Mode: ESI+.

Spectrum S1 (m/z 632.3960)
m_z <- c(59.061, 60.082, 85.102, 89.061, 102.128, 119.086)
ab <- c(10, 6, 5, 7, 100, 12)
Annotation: Low-mass fragments fit 119.086 C9H11+, 102.128 C6H16N+, 89.061 C4H9O2+, 60.082 C3H10N+, 59.061 C2H7N2+. Elutes at 2.1 min.

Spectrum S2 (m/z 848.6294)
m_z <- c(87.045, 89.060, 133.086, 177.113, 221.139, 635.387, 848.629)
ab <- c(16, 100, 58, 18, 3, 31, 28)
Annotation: Ion formula probably C42H90NO15+. Elutes at 1.9 min.
Annotated peaks: 87.045 = C4H7O2+; 89.060 = C4H9O2+; 133.086 = C6H13O3+; 177.113 = C8H17O4+; 635.387 = C28H59O15+; 848.629 = C42H90NO15+ precursor
Ranked candidates for C42H86O15 [M+NH4]+: 0.46 CCCCCCCCCCCCCCOCCOCCOCCOCCOCCOCCOCCOCCOCCOCCOCCOCCOCCOCCO; 0.54 something else

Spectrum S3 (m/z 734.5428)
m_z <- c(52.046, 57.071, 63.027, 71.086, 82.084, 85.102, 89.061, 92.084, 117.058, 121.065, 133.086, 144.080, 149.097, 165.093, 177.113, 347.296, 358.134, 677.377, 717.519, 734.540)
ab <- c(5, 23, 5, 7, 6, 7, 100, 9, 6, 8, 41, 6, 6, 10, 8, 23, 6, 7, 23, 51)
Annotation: Formula candidates: C39H76NO11+ 0.86. Top candidate: [M+NH4]+ of C39H72O11. Assuming C39H76NO11+: peaks explained: 717.519 C39H73O11+, 347.296 C23H39O2+, 165.093 C10H13O2+, 149.097 C10H13O+, 121.065 C8H9O+, 85.102 C6H13+, 71.086 C5H11+, 57.071 C4H9+. Neutral losses: NH3 to 717.519. Elutes at 2.1 min.

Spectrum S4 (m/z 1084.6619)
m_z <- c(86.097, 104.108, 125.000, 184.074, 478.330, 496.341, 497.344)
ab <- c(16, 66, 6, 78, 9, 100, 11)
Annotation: Low-mass fragments fit 104.108 C5H14NO+, 86.097 C5H12N+. Possible markers: 104.108 (choline). Elutes at 1.7 min.

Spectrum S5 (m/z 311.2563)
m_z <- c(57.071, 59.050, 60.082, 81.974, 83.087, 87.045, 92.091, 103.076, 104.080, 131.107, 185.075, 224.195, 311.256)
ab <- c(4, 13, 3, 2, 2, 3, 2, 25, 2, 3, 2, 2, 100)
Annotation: Low-mass fragments fit 131.107 C7H15O2+, 103.076 C5H11O2+, 87.045 C4H7O2+, 60.082 C3H10N+, 59.050 C3H7O+, 57.071 C4H9+. Elutes at 2.2 min.

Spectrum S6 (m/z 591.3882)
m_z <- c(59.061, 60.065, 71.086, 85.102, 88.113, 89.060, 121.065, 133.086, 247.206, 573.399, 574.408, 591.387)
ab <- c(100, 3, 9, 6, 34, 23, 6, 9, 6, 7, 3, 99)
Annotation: Ion formula probably C29H60KO9+. Another ion of the same compound would help confirm this. Much of the strong signal is not assigned to this ion. Elutes at 1.9 min.

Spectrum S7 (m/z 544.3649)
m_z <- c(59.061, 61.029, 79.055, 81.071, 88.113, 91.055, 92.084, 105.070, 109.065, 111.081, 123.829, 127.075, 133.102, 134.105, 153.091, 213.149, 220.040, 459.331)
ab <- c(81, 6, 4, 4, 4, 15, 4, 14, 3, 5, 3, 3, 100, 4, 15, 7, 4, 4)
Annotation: Ion C32H50NO6+, likely [M+NH4]+ of C32H46O6; structure open. Elutes at 2.5 min.
Annotated peaks: 61.029 = C2H5O2+; 81.071 = C6H9+; 91.055 = C7H7+; 105.070 = C8H9+; 111.081 = C7H11O+; 133.102 = C10H13+; 153.091 = C9H13O2+; 213.149 = C12H21O3+

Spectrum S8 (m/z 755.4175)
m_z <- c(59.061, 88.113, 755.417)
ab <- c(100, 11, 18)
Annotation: Low-mass fragments fit 88.113 C5H14N+, 59.061 C2H7N2+. Elutes at 2.5 min.

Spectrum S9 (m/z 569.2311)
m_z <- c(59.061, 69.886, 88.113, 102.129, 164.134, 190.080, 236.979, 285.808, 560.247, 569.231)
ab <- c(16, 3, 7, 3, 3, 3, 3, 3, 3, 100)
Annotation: Low-mass fragments fit 102.129 C6H16N+, 88.113 C5H14N+, 59.061 C2H7N2+. Elutes at 2.1 min.

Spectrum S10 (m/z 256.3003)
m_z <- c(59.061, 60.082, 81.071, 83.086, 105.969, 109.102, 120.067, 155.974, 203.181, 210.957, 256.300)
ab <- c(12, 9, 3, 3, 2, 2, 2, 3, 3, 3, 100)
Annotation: The ion is C17H38N+. Elutes at 2.8 min.

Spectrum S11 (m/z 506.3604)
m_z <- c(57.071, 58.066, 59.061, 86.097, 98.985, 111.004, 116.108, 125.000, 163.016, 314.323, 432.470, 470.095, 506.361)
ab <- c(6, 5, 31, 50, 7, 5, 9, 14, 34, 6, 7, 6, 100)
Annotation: Ion formula probably C26H53NO6P+. Likely class: Glycerophospholipids. Elutes at 2.4 min.
Annotated peaks: 57.071 = C4H9+; 58.066 = C3H8N+; 86.097 = C5H12N+; 98.985 = H4O4P+; 116.108 = C6H14NO+; 125.000 = C2H6O4P+; 163.016 = C5H8O4P+; 506.361 = C26H53NO6P+ precursor

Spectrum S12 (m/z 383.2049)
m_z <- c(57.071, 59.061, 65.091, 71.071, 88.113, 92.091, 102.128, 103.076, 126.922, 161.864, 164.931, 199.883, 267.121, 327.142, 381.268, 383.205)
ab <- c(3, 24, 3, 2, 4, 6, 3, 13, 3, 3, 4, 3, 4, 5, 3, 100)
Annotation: Ion formula probably C18H32NaO7+. This spectrum alone may not be enough to confirm it. Elutes at 2.3 min.

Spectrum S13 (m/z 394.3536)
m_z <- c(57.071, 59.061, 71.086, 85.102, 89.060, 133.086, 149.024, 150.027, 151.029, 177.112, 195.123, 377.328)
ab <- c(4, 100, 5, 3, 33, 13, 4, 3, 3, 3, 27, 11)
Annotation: Ion C21H48NO5+, likely [M+NH4]+ of C21H44O5; structure open. Much of the strong signal is not assigned to this ion. Elutes at 2.2 min.

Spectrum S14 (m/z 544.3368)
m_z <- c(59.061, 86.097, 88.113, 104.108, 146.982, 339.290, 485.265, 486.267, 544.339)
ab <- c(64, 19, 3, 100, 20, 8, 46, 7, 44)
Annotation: Ion C26H52NNaO7P+, likely [M+Na]+ of C26H52NO7P; structure open. Likely class: Glycerophospholipids. Elutes at 1.8 min.
Annotated peaks: 86.097 = C5H12N+; 104.108 = C5H14NO+; 146.982 = C2H5NaO4P+; 485.265 = C23H43NaO7P+; 544.339 = C26H52NNaO7P+ precursor

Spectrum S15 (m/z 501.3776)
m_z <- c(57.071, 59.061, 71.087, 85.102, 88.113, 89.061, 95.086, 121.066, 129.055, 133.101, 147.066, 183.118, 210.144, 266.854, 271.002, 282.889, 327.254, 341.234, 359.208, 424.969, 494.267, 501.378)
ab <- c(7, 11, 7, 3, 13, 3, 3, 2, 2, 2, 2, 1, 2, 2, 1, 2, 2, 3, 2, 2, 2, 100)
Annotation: Ion formula probably C26H54NaO7+. Another ion of the same compound would help confirm this. Elutes at 2.3 min.

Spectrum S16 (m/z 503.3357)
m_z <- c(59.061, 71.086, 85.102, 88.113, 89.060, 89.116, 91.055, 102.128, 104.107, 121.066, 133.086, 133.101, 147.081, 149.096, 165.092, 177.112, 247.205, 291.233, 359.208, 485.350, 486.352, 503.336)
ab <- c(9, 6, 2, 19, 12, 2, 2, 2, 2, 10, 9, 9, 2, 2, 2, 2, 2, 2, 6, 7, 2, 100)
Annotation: Ion C25H52KO7+, likely [M+K]+ of C25H52O7; structure open. Another ion of the same compound would help confirm this. Elutes at 1.9 min.
Annotated peaks: 71.086 = C5H11+; 85.102 = C6H13+; 91.055 = C7H7+; 121.066 = C8H9O+; 133.101 = C10H13+; 147.081 = C10H11O+; 149.096 = C10H13O+; 165.092 = C10H13O2+; 503.336 = C25H52KO7+ precursor

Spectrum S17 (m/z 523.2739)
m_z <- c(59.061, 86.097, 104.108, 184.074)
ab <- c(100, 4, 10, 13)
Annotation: Low-mass fragments fit 104.108 C5H14NO+, 59.061 C2H7N2+. Elutes at 1.9 min.

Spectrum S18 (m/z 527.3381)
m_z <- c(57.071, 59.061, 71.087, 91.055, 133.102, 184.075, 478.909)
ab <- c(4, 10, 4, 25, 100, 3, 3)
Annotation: Ion C32H47O6+, likely [M+H]+ of C32H46O6; structure open. Elutes at 2.6 min.
Annotated peaks: 57.071 = C4H9+; 91.055 = C7H7+; 133.102 = C10H13+

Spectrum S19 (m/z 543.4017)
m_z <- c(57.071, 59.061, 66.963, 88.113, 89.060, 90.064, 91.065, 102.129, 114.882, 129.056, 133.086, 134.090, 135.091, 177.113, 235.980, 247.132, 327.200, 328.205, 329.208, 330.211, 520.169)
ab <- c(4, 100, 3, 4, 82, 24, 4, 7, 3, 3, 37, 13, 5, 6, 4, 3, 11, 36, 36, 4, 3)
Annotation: Ion formula probably C29H55N2O7+. Another ion of the same compound would help confirm this. Elutes at 2.3 min.
Annotated peaks: 59.061 = C2H7N2+; 88.113 = C5H14N+; 102.129 = C6H16N+; 329.208 = C16H29N2O5+

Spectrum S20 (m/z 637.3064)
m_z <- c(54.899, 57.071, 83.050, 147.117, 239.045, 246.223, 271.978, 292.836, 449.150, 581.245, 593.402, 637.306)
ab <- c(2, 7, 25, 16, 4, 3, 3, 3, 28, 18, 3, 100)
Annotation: Ion C33H51O8P2+, likely [M+H]+ of C33H50O8P2; structure open. This scan alone may not settle the call. Elutes at 2.8 min.
Annotated peaks: 57.071 = C4H9+; 83.050 = C5H7O+; 147.117 = C11H15+; 239.045 = C4H17O7P2+; 449.150 = C19H31O8P2+; 581.245 = C29H43O8P2+; 637.306 = C33H51O8P2+ precursor
Ranked candidates for C33H50O8P2 [M+H]+: 0.27 CC(C)(C)c1ccc(OP2(=O)OCC3(CO2)COP(=O)(Oc2ccc(C(C)(C)C)cc2C(C)(C)C)OC3)c(C(C)(C)C)c1; 0.73 something else

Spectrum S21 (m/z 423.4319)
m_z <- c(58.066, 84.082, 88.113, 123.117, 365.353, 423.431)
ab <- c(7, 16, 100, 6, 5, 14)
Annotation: Likely N-(2,2,6,6-tetramethylpiperidin-4-yl)octadecanamide, CCCCCCCCCCCCCCCCCC(=O)NC1CC(C)(C)NC(C)(C)C1 or a close isomer (C27H54N2O, [M+H]+). Elutes at 2.7 min.
Annotated peaks: 58.066 = C3H8N+; 84.082 = C5H10N+; 88.113 = C5H14N+; 123.117 = C9H15+; 365.353 = C23H45N2O+; 423.431 = C27H55N2O+ precursor
Ranked candidates for C27H54N2O [M+H]+: 0.73 N-(2,2,6,6-tetramethylpiperidin-4-yl)octadecanamide, CCCCCCCCCCCCCCCCCC(=O)NC1CC(C)(C)NC(C)(C)C1; 0.27 something else

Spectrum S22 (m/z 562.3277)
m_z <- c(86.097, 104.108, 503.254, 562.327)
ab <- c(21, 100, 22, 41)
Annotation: Tentatively the lipid LPC 18:0 (C26H54NO7P, [M+K]+). Elutes at 2.4 min.
Annotated peaks: 86.097 = C5H12N+; 104.108 = C5H14NO+; 503.254 = C23H45KO7P+; 562.327 = C26H54KNO7P+ precursor

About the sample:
Organism or sample type: Homo sapiens
Preparation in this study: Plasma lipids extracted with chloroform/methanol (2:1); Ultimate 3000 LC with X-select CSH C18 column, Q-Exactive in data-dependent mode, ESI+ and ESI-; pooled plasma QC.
This injection: extract: chloroform/methanol (2:1); material: plasma; method: positive mode (ESI+)
Dataset: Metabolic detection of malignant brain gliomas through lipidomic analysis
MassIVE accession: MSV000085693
